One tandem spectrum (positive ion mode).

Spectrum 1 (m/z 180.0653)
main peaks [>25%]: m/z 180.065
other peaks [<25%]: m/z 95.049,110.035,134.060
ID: Likely formula C9H9NO3 ([M+H]+, ion C9H10NO3+). (p = 0.70).
Peak formulas, by exact mass: 180.065 C9H10NO3+ precursor; 134.060 C8H8NO+ (CH2O2 lost); 95.049 C6H7O+ (C3H3NO2 lost)
